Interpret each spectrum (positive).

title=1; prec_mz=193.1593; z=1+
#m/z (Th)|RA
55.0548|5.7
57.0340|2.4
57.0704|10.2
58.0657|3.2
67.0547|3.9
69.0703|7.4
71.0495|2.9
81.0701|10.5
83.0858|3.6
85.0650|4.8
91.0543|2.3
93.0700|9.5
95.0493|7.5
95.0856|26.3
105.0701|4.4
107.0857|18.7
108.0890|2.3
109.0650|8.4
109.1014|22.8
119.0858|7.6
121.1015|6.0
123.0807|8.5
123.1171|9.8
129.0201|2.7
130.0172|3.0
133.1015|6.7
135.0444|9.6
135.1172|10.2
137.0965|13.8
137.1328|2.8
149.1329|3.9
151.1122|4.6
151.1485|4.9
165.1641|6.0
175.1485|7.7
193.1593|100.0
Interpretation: Precursor loses H2O to 175.1485, CO to 165.1641, C2H2O to 151.1485, C4H8 to 137.0965. Main product ions: 109.1014 C8H13+, 107.0857 C8H11+, 95.0856 C7H11+. Ion C13H21O+, likely [M+H]+ of C13H20O; structure open. (p = 0.78). RT = 5.3 min.
Candidates for C13H20O [M+H]+, with the chance of each: beta-ionone, CC(=O)C=CC1=C(C)CCCC1(C)C, p=0.29; 2-methyl-3-(2,6,6-trimethylcyclohex-2-en-1-yl)prop-2-enal, CC(C=O)=CC1C(C)=CCCC1(C)C, p=0.04; 3a,6-dimethyl-6a-propan-2-yl-3,4-dihydro-1H-pentalen-2-one, CC1=CCC2(C)CC(=O)CC12C(C)C, p=0.04; CC(C)=C1CCC2(C)CC(=O)CC12C, p=0.03; not listed, p=0.60

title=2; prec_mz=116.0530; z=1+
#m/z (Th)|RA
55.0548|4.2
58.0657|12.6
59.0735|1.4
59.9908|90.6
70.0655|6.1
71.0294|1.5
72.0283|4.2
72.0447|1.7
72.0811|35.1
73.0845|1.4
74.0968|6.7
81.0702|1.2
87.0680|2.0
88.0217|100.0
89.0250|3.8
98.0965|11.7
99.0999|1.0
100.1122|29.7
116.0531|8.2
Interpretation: Precursor loses C2H4 to 88.0217, C4H8 to 59.9908. Assigned ions: 88.0217 C3H6NS+, 72.0811 C4H10N+, 70.0655 C4H8N+, 59.9908 CH2NS+, 58.0657 C3H8N+, 55.0548 C4H7+. Ion C5H10NS+, likely [M+H]+ of C5H9NS; structure open. (p = 0.86). RT = 5.4 min.
Candidates for C5H9NS [M+H]+, with the chance of each: Butyl isothiocyanate, CCCCN=C=S, p=0.34; butyl thiocyanate, CCCCSC#N, p=0.07; 2-isothiocyanatobutane, CCC(C)N=C=S, p=0.05; not listed, p=0.54

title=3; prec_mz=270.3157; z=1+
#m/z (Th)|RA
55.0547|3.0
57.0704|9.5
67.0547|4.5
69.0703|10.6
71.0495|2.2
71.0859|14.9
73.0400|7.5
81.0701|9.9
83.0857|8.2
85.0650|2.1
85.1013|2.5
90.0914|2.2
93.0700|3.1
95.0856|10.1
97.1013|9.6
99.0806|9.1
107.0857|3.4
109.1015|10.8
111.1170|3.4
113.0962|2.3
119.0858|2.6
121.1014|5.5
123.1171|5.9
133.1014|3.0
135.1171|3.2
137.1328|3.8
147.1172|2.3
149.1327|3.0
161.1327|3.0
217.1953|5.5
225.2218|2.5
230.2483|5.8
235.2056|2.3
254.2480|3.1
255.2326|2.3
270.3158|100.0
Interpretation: Peaks explained: 97.1013 C7H13+, 71.0859 C5H11+, 69.0703 C5H9+, 57.0704 C4H9+. Tentative composition C18H40N+. RT = 5.5 min

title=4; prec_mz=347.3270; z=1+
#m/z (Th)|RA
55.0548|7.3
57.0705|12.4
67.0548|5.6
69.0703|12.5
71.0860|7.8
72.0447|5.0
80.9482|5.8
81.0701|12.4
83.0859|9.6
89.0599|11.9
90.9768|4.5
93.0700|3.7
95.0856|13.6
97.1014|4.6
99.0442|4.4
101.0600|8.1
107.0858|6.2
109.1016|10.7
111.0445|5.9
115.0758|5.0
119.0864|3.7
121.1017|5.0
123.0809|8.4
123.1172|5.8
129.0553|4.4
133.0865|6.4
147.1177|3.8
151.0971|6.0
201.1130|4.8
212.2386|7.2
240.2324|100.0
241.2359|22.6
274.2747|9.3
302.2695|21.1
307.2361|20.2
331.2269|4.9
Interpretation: Precursor loses C2H7N to 302.2695. By mass alone: 95.0856 C7H11+, 89.0599 C4H9O2+, 81.0701 C6H9+, 69.0703 C5H9+, 57.0705 C4H9+. Formula candidates: C19H43N2O3+ (score 0.13, explains 70%). RT = 5.5 min

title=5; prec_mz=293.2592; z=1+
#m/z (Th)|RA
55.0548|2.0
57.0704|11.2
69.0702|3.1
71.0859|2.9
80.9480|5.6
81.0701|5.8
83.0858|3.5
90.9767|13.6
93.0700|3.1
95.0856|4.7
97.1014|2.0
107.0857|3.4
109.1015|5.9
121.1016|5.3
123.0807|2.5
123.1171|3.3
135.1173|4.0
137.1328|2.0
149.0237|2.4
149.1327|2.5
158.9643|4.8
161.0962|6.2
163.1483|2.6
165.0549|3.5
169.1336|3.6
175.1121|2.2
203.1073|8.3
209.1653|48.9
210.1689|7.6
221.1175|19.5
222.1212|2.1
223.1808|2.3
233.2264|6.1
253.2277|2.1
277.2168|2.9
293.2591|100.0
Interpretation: By mass alone: 121.1016 C9H13+, 109.1015 C8H13+, 95.0856 C7H11+, 81.0701 C6H9+, 57.0704 C4H9+. RT = 5.6 min

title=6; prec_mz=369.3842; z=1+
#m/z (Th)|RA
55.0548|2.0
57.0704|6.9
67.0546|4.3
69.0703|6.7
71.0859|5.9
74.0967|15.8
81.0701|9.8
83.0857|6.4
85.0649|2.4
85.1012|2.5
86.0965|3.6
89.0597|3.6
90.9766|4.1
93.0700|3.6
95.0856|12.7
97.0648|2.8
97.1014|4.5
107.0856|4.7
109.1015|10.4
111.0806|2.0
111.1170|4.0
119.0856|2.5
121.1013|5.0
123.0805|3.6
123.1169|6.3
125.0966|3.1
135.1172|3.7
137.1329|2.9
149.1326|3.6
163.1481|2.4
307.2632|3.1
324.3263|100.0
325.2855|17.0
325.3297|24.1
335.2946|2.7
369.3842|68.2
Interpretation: Precursor loses C2H7N to 324.3263. Assigned ions: 324.3263 C21H42NO+, 109.1015 C8H13+, 95.0856 C7H11+, 81.0701 C6H9+, 74.0967 C4H12N+, 57.0704 C4H9+. Ion C23H49N2O+, likely [M+H]+ of C23H48N2O; structure open. (p = 0.87). RT = 5.7 min.
Candidates for C23H48N2O [M+H]+, with the chance of each: Stearamidopropyl dimethylamine, CCCCCCCCCCCCCCCCCC(=O)NCCCN(C)C, p=0.30; N-[3-(dimethylamino)propyl]-16-methylheptadecanamide, CC(C)CCCCCCCCCCCCCCC(=O)NCCCN(C)C, p=0.27; N-[3-(ethylamino)propyl]octadecanamide, CCCCCCCCCCCCCCCCCC(=O)NCCCNCC, p=0.03; 18-(dimethylamino)-N-propyloctadecanamide, CCCNC(=O)CCCCCCCCCCCCCCCCCN(C)C, p=0.03; not listed, p=0.37

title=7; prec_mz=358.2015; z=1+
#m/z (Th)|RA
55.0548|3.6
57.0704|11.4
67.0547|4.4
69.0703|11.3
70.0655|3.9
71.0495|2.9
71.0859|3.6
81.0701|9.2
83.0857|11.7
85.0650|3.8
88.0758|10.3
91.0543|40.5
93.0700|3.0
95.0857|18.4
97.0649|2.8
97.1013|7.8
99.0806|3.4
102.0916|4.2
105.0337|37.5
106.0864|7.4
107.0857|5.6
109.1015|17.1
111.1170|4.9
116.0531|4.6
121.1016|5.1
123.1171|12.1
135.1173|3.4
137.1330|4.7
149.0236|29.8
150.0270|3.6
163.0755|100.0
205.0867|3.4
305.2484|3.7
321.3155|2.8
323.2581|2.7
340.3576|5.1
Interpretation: Composition C21H28NO4+; not identified further. A better scan would help confirm this. (p = 0.96). RT = 5.7 min

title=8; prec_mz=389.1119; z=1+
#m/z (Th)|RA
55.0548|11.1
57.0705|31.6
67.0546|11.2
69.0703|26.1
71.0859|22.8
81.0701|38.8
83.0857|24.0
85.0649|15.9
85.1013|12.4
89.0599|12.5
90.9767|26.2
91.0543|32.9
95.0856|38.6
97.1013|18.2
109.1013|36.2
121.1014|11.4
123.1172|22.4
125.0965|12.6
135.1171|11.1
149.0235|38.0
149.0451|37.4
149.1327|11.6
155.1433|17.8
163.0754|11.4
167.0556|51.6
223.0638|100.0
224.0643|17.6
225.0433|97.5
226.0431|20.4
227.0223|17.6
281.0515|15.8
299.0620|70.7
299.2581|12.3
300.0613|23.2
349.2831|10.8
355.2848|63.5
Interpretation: By mass alone: 109.1013 C8H13+, 95.0856 C7H11+, 91.0543 C7H7+, 81.0701 C6H9+, 57.0705 C4H9+. Possible markers: 91.0543 (benzyl or tropylium). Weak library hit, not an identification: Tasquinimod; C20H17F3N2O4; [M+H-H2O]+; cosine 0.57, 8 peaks. RT = 5.8 min

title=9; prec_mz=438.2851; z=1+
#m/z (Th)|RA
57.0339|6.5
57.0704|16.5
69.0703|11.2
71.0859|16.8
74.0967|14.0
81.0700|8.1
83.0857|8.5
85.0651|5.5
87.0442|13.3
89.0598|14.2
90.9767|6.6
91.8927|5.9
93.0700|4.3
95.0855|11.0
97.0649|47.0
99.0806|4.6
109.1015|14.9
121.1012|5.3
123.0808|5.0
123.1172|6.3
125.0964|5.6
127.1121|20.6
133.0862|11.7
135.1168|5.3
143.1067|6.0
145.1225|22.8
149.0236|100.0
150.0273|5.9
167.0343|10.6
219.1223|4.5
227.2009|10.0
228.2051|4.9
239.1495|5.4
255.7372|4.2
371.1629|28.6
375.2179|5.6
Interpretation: Assigned ions: 149.0236 C8H5O3+, 145.1225 C8H17O2+, 127.1121 C8H15O+, 97.0649 C6H9O+. Tentative composition C24H40NO6+. (p = 0.84). RT = 5.8 min

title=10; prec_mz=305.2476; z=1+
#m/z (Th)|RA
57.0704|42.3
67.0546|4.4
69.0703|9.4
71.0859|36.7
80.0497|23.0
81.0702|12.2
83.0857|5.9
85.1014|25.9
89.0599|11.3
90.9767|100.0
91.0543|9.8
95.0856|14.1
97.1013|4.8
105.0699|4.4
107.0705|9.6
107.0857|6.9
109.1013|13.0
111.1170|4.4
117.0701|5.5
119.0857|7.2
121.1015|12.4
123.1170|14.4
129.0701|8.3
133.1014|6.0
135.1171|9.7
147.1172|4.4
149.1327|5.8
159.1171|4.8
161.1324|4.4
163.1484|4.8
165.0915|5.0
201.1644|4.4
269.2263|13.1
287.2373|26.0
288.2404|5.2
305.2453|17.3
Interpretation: Precursor loses H2O to 287.2373, 2 H2O to 269.2263. Main product ions: 71.0859 C5H11+, 57.0704 C4H9+. Ion C20H33O2+, likely [M+H]+ of C20H32O2; structure open. (p = 0.93). RT = 5.9 min

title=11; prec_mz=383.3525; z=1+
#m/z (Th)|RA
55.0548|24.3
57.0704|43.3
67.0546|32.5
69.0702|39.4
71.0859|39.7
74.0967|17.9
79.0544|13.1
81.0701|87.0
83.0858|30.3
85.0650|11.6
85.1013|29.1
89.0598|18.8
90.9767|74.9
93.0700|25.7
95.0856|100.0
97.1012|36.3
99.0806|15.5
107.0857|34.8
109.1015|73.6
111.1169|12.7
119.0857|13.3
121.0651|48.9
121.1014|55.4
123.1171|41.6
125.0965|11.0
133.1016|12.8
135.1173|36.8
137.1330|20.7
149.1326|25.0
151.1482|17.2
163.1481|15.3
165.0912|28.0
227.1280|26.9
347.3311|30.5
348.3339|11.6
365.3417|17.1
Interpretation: Precursor loses H2O to 365.3417, 2 H2O to 347.3311. Assigned ions: 121.1014 C9H13+, 121.0651 C8H9O+, 109.1015 C8H13+, 95.0856 C7H11+, 81.0701 C6H9+, 57.0704 C4H9+. Ion C24H47O3+, likely [M+H]+ of C24H46O3; structure open. (p = 0.86). RT = 6.2 min

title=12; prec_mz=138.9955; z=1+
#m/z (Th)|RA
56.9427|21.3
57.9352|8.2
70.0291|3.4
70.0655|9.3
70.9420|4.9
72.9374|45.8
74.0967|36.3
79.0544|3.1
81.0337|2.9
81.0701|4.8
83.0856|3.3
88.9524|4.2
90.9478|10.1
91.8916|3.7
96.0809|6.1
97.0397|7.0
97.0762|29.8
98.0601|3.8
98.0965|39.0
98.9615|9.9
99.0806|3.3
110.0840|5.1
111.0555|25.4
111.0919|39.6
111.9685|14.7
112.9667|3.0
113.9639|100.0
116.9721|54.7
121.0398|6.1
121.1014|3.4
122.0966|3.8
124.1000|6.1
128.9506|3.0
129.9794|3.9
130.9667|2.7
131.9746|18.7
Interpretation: Reads as inorganic or metal-containing ion. (p = 0.80). RT = 6.3 min

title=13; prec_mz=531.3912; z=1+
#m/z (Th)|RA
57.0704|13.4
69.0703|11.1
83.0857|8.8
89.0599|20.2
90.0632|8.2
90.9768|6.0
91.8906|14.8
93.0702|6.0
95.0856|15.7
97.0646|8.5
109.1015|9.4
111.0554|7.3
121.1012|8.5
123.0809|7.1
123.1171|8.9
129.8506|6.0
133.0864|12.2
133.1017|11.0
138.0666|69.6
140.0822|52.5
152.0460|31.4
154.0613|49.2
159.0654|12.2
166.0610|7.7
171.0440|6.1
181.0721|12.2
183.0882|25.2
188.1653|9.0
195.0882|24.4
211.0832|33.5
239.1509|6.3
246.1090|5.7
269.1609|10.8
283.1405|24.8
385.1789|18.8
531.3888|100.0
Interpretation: By mass alone: 154.0613 C6H8N3O2+, 140.0822 C6H10N3O+, 95.0856 C7H11+, 89.0599 C4H9O2+, 57.0704 C4H9+. Possible markers: 89.0599 (polyethylene glycol unit). RT = 6.3 min

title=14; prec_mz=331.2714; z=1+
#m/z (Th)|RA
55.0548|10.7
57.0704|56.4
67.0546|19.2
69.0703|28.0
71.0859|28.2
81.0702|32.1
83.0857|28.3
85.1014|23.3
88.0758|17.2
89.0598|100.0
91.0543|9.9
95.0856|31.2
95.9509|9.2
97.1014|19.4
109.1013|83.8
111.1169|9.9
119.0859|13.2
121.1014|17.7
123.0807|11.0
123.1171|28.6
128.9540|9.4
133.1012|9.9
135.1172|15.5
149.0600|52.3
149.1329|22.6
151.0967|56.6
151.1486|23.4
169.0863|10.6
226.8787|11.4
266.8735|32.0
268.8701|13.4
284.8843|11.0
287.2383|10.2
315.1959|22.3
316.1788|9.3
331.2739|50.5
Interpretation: By mass alone: 109.1013 C8H13+, 95.0856 C7H11+, 89.0598 C4H9O2+, 81.0702 C6H9+, 57.0704 C4H9+. Possible markers: 89.0598 (polyethylene glycol unit). RT = 6.3 min

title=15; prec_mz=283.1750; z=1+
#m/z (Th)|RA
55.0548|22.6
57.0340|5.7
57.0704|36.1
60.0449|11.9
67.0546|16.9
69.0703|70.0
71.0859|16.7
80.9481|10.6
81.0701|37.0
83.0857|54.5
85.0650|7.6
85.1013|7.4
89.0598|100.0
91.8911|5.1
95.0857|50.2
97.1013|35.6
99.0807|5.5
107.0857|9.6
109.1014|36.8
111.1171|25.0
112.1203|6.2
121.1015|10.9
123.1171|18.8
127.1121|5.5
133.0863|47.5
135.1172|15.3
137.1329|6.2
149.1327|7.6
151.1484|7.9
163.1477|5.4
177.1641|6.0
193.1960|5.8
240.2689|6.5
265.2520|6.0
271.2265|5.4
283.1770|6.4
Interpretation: Tentative composition C12H27O7+. May be an in-source fragment. (p = 0.79). RT = 6.3 min

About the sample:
Mass spectrometer: Q Exactive
Study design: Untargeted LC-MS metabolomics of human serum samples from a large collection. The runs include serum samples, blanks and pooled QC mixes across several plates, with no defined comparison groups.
Run type: blank
Project: U19 T1000 Serum Untargeted Metabolomics
